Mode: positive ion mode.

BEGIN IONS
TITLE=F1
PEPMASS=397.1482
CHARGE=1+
336.1804 34
318.1694 72
269.1017 44 C13H17O6+
205.1118 36
204.1096 37
203.1064 48 C13H15O2+
195.0648 51 C10H11O4+
181.0857 46 C10H13O3+
177.0543 199 C10H9O3+
164.1068 59
156.1017 30
154.0579 42
153.0543 746 C8H9O3+
151.0387 59 C8H7O3+
149.0594 44 C9H9O2+
139.0387 66 C7H7O3+
136.0473 54
135.0438 999 C8H7O2+
125.0595 39
123.0438 129 C7H7O2+
121.0282 90 C7H5O2+
107.0490 674 C7H7O+
99.0439 104 C5H7O2+
95.0490 161 C6H7O+
83.0490 71 C5H7O+
79.0541 267 C6H7+
END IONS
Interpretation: Ion C19H25O9+, likely [M+H]+ of C19H24O9; structure open. Elutes at 3.9 min.

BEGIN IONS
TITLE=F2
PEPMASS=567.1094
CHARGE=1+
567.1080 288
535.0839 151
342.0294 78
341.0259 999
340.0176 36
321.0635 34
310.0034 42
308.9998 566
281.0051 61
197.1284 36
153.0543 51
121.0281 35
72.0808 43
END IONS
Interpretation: Precursor loses CH4O to 535.0839. Fragments with one fitting formula: 153.0543 C8H9O3+. Elutes at 4.3 min.

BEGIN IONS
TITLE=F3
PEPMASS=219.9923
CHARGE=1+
219.9923 337 C8H8Cl2NO2+ precursor
191.1064 32
177.9818 999 C6H6Cl2NO+ loss of C2H2O
END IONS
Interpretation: Ion C8H8Cl2NO2+, likely [M+H]+ of C8H7Cl2NO2; structure open. The call may need more than this one scan. Elutes at 4.3 min.
Possible structures for C8H7Cl2NO2 [M+H]+ (probability): N-(3,5-dichloro-4-hydroxyphenyl)acetamide, CC(=O)Nc1cc(Cl)c(O)c(Cl)c1 (0.33); other (0.67)

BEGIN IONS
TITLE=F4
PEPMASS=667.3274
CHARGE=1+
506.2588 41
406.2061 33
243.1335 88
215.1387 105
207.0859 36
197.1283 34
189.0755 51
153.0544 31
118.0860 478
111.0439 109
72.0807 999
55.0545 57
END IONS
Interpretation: Fragments with one fitting formula: 118.0860 C5H12NO2+, 111.0439 C6H7O2+, 72.0807 C4H10N+, 55.0545 C4H7+. Candidate ion formulas, none certain: C29H51N2O15+ (score 0.31, explains 97%). Elutes at 4.3 min.

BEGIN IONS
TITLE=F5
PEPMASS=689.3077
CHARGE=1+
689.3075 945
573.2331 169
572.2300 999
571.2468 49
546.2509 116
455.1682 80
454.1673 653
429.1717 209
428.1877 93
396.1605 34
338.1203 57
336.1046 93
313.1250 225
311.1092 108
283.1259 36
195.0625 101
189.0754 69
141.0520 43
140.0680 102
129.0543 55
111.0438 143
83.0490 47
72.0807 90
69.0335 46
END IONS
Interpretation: Fragments with one fitting formula: 129.0543 C6H9O3+, 111.0438 C6H7O2+, 72.0807 C4H10N+. Elutes at 4.5 min.

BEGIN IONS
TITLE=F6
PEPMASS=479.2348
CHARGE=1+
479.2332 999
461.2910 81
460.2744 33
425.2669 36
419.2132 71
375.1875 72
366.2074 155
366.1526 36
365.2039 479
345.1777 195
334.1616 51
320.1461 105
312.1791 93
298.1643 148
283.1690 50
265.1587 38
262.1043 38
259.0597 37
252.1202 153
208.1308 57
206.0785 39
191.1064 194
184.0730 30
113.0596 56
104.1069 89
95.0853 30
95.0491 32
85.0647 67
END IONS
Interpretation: Precursor loses C2H4O2 to 419.2132. Fragments with one fitting formula: 113.0596 C6H9O2+, 104.1069 C5H14NO+, 95.0853 C7H11+, 95.0491 C6H7O+, 85.0647 C5H9O+. Possible markers: 104.1069 (choline). Elutes at 4.5 min.

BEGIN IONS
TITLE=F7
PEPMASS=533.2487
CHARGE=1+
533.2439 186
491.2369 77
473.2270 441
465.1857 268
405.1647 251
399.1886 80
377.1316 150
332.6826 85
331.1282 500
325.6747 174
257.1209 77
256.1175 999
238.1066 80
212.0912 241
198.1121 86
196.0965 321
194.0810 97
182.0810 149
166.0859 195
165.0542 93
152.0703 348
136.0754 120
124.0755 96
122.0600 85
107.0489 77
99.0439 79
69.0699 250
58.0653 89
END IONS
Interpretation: Precursor loses C2H4O2 to 473.2270, C5H8 to 465.1857. Candidate ion formulas, none certain: C27H37N2O9+ (score 0.53, explains 91%). Under C27H37N2O9+: main product ions: 491.2369 C25H35N2O8+, 473.2270 C25H33N2O7+, 465.1857 C22H29N2O9+, 405.1647 C20H25N2O7+, 331.1282 C17H19N2O5+, 256.1175 C12H18NO5+, 238.1066 C12H16NO4+, 212.0912 C10H14NO4+, 198.1121 C10H16NO3+, 196.0965 C10H14NO3+, 194.0810 C10H12NO3+, 182.0810 C9H12NO3+, 166.0859 C9H12NO2+, 165.0542 C9H9O3+, 152.0703 C8H10NO2+, 136.0754 C8H10NO+, 124.0755 C7H10NO+, 122.0600 C7H8NO+, 107.0489 C7H7O+, 99.0439 C5H7O2+, 69.0699 C5H9+, 58.0653 C3H8N+. Elutes at 4.6 min.

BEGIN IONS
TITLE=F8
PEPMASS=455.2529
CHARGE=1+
437.2425 71 C26H33N2O4+ loss of H2O
279.1377 70 C19H19O2+
214.1332 229
213.1311 343
212.1278 277 C11H18NO3+
189.0906 94 C12H13O2+
186.1386 126
185.1363 253
184.1329 260 C10H18NO2+
159.1166 45 C12H15+
147.1165 74 C11H15+
133.1009 62 C10H13+
121.1010 67
119.0854 58 C9H11+
111.0801 46 C7H11O+
109.1009 42 C8H13+
107.0853 74 C8H11+
105.0697 44 C8H9+
102.1185 72
101.1152 464
100.1119 999 C6H14N+
95.0854 70 C7H11+
93.0698 56 C7H9+
81.0698 97 C6H9+
71.0684 77
71.0491 65 C4H7O+
70.0651 277 C4H8N+
69.0698 54 C5H9+
END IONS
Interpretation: Best ion formula, uncertain: C26H35N2O5+. Elutes at 4.7 min.

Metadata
Organism or sample type: Alternaria
MS platform: Q Exactive
This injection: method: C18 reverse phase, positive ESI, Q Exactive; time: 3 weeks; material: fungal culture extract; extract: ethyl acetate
Data set: Chemical and Genetic Fungal Diversity
MassIVE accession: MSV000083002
